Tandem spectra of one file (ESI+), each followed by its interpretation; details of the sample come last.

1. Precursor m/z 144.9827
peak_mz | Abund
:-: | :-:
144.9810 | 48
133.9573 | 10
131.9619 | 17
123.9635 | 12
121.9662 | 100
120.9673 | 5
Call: Reads as inorganic or metal-containing ion. tR 812 s.

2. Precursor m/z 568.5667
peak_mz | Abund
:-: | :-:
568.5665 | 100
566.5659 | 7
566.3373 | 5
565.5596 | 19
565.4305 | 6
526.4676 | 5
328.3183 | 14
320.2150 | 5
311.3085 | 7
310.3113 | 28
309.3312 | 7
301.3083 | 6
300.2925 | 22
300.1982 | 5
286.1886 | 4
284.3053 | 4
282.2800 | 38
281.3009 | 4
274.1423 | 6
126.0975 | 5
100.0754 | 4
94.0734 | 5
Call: The ion is C36H74NO3+. A better scan would help confirm this. tR 813 s.

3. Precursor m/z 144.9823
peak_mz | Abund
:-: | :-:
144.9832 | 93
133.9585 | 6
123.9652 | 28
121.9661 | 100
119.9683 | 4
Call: Reads as inorganic or metal-containing ion. tR 813 s.

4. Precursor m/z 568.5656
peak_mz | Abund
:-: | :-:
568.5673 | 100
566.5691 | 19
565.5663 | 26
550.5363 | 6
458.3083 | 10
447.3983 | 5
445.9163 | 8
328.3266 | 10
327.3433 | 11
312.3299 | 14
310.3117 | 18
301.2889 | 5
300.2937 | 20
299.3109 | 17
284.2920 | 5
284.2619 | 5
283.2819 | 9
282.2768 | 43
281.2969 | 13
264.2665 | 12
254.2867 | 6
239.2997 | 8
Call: The ion is C36H74NO3+. A better scan would help confirm this. tR 817 s.

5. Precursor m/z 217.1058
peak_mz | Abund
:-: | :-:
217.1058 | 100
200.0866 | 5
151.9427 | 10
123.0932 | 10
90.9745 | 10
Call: Reads as inorganic or metal-containing ion. A better scan would help confirm this. tR 819 s.

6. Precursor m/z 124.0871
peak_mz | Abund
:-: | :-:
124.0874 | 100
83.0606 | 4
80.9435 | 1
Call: The ion is C6H10N3+. A better scan would help confirm this. tR 826 s.
Assigned peaks: m/z 124.0874 C6H10N3+ (precursor); m/z 83.0606 C4H7N2+

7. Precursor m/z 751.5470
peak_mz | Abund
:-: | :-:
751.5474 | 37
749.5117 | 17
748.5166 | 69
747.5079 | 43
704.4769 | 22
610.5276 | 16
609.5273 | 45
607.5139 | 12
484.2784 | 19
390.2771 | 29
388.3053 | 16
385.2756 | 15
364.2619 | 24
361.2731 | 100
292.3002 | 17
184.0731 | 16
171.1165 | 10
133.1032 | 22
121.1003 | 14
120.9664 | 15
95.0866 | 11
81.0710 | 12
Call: Low-mass fragments fit 95.0866 C7H11+, 81.0710 C6H9+. No confident formula. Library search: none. tR 827 s.

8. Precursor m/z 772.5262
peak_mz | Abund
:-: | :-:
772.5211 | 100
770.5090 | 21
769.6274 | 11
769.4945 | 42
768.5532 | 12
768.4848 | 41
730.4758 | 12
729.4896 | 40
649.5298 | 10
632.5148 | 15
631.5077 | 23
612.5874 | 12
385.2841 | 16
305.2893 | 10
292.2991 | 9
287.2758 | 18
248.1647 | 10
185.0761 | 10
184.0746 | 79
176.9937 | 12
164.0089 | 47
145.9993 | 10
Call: Best ion formula, uncertain: C43H76NNaO7P+. This ion alone may not settle the call. tR 828 s.
Assigned peaks: m/z 772.5211 C43H76NNaO7P+ (precursor); m/z 730.4758 C40H70NNaO7P+; m/z 612.5874 C42H76O2+•; m/z 385.2841 C20H43NaO3P+; m/z 287.2758 C21H35+; m/z 248.1647 C15H22NO2+; m/z 176.9937 C3H7NaO5P+; m/z 164.0089 C2H8NNaO4P+

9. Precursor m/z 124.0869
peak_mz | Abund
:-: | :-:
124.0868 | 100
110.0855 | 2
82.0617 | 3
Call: The ion is C6H10N3+. A better scan would help confirm this. tR 834 s.

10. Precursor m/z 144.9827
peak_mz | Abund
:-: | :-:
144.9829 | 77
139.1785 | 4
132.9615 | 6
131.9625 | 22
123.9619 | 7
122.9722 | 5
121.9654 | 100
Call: Reads as inorganic or metal-containing ion. tR 844 s.

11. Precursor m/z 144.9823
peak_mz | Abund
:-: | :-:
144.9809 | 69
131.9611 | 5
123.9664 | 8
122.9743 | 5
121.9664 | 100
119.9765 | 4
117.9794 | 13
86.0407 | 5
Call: Reads as inorganic or metal-containing ion. tR 845 s.

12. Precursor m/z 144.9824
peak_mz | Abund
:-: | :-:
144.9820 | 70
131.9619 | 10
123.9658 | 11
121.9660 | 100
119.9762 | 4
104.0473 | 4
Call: Reads as inorganic or metal-containing ion. tR 846 s.

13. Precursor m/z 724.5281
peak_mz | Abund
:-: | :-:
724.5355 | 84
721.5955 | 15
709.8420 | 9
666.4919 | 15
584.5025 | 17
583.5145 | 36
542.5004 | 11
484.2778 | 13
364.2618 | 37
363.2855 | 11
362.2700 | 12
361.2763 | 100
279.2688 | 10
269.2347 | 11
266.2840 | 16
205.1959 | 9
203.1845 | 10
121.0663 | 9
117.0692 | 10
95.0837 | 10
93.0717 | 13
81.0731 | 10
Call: No confident formula. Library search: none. tR 850 s.

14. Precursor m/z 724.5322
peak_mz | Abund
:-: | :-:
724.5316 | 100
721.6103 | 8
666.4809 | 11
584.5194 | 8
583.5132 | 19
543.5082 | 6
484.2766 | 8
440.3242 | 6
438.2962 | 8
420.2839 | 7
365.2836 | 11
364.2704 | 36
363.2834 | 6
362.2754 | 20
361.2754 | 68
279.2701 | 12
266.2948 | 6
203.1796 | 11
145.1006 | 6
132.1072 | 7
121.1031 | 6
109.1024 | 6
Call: Best ion formula, uncertain: C41H75NO7P+. tR 852 s.
Assigned peaks: m/z 724.5316 C41H75NO7P+ (precursor); m/z 583.5132 C39H67O3+; m/z 438.2962 C21H45NO6P+; m/z 361.2754 C23H37O3+; m/z 279.2701 C19H35O+; m/z 203.1796 C15H23+; m/z 145.1006 C11H13+; m/z 109.1024 C8H13+

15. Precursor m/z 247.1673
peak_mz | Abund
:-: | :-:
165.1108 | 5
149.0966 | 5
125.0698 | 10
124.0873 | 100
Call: Best ion formula, uncertain: C12H19N6+. A better scan would help confirm this. tR 856 s.
Assigned peaks: m/z 124.0873 C6H10N3+

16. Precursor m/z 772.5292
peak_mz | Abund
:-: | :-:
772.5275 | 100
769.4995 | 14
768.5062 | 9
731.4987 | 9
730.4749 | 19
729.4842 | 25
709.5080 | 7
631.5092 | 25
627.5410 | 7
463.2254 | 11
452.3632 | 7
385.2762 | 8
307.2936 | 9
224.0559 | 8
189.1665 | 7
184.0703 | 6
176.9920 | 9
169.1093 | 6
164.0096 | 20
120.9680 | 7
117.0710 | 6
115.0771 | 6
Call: Best ion formula, uncertain: C43H76NNaO7P+. A better scan would help confirm this. tR 861 s.
Assigned peaks: m/z 772.5275 C43H76NNaO7P+ (precursor); m/z 729.4842 C41H71NaO7P+; m/z 385.2762 C25H37O3+; m/z 176.9920 C3H7NaO5P+; m/z 164.0096 C2H8NNaO4P+; m/z 120.9680 C2H2O4P+; m/z 117.0710 C9H9+

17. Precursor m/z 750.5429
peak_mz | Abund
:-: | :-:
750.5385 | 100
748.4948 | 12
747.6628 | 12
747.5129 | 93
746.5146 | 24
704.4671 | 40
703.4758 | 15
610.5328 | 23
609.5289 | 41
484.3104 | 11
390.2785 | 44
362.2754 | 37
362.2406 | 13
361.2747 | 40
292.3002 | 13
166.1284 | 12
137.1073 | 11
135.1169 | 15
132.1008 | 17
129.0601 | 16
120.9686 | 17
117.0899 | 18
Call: Low-mass fragments fit 137.1073 C8H13N2+, 135.1169 C10H15+. No confident formula. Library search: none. tR 863 s.

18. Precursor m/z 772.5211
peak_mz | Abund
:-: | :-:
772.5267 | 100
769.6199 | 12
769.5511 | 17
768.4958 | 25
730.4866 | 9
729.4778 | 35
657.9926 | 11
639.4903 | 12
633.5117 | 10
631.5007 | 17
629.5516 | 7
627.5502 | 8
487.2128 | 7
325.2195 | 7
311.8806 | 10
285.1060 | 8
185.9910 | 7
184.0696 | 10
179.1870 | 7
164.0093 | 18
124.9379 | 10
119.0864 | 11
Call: Best ion formula, uncertain: C43H76NNaO7P+. A better scan would help confirm this. tR 864 s.

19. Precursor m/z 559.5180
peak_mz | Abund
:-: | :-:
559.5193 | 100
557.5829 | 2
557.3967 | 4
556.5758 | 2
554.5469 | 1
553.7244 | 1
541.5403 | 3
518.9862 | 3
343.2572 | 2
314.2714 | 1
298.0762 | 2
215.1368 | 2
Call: The ion is C34H68N2NaO2+. This ion alone may not settle the call. tR 865 s.

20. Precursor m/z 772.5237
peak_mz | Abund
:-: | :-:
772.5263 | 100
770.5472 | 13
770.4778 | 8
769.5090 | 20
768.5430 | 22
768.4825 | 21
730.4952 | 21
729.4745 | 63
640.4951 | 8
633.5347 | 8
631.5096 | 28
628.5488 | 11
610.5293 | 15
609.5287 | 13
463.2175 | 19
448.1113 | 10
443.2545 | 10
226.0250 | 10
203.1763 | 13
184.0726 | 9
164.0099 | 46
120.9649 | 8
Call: Best ion formula, uncertain: C43H76NNaO7P+. tR 866 s.
Assigned peaks: m/z 772.5263 C43H76NNaO7P+ (precursor); m/z 730.4952 C41H72NaO7P+•; m/z 729.4745 C40H69NNaO7P+•; m/z 609.5287 C41H69O3+; m/z 226.0250 C7H10NNaO4P+

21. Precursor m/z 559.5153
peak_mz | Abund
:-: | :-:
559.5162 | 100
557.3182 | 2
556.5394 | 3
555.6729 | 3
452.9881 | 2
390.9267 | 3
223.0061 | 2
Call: Best ion formula, uncertain: C34H68N2NaO2+. This ion alone may not settle the call. tR 866 s.

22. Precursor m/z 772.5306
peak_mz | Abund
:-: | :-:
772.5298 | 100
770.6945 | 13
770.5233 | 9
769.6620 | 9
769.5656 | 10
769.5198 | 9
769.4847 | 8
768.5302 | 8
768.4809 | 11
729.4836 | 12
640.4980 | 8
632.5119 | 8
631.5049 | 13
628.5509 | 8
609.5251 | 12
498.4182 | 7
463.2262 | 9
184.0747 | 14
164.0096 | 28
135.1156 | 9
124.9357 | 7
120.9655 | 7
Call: Best ion formula, uncertain: C43H76NNaO7P+. A better scan would help confirm this. tR 868 s.

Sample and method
Source: Mus musculus
Instrument: maXis
Study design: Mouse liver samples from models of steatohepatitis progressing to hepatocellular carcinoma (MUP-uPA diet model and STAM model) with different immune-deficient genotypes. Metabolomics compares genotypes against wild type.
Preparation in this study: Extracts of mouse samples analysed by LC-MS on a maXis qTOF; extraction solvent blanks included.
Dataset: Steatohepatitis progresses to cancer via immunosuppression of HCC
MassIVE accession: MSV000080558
